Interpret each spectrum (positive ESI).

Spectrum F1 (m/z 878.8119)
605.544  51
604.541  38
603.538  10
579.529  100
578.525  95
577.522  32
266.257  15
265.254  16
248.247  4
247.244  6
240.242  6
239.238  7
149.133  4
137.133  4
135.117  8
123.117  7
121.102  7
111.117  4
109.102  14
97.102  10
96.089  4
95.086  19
Best ion formula, uncertain: C55H106NO6+. The selected precursor is its M+2 isotope peak. tR 28.1 min.

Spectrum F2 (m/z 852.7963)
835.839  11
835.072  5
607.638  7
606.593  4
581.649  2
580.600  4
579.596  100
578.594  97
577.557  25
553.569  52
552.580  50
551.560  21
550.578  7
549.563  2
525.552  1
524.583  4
Best ion formula, uncertain: C53H104NO6+. The selected precursor is its M+2 isotope peak. tR 28.2 min.

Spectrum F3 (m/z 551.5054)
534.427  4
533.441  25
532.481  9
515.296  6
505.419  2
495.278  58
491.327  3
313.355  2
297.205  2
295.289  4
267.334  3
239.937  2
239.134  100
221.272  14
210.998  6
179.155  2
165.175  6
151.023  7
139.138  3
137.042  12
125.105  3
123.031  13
Ion formula C35H67O4+; adduct and structure open. A better scan would help confirm this. Some main peaks are unassigned, so the spectrum may be mixed. tR 28.2 min.

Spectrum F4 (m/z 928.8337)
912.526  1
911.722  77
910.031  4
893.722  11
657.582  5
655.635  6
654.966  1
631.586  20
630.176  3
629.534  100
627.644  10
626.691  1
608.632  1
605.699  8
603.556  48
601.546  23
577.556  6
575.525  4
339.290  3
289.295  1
Fragments: 627.644 C44H83O+, 605.699 C43H89+, 603.556 C36H75O6+. Best ion formula, uncertain: C59H110NO6+. tR 28.3 min.

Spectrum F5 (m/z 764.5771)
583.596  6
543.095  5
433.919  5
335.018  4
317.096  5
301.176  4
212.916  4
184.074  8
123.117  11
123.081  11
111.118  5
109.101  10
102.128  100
By mass alone: 123.117 C9H15+, 123.081 C8H11O+, 111.118 C8H15+, 109.101 C8H13+, 102.128 C6H16N+. Formula: undetermined. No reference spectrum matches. tR 28.2 min.

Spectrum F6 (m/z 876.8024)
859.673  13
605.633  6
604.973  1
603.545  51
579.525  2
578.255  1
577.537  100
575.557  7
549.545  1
Best ion formula, uncertain: C55H106NO6+. A better scan would help confirm this. tR 28.3 min.

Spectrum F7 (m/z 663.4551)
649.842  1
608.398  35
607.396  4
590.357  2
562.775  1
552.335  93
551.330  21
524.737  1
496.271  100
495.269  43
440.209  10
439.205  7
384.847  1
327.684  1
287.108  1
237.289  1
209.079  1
Likely Tris(2,4-di-tert-butylphenyl)phosphate, CC(C)(C)c1ccc(OP(=O)(Oc2ccc(C(C)(C)C)cc2C(C)(C)C)Oc2ccc(C(C)(C)C)cc2C(C)(C)C)c(C(C)(C)C)c1 (C42H63O4P, [M+H]+). tR 28.2 min.

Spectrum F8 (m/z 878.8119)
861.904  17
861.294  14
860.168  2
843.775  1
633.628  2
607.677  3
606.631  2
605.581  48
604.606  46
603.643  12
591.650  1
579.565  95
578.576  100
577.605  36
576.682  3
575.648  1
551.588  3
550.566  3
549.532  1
Ion formula C55H106NO6+; adduct and structure open. The selected precursor is its M+2 isotope peak. tR 28.2 min.

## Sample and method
Organism or sample type: Homo sapiens
Instrument: LTQ Orbitrap Velos
Study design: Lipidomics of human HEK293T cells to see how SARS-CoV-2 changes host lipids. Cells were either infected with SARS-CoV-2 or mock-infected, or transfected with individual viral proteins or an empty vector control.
Material: cells
Strain: HEK293T-ACE2
Time: 24 h
Treatment: SARS-CoV-2 infection (USA-WA1/2020)
Study: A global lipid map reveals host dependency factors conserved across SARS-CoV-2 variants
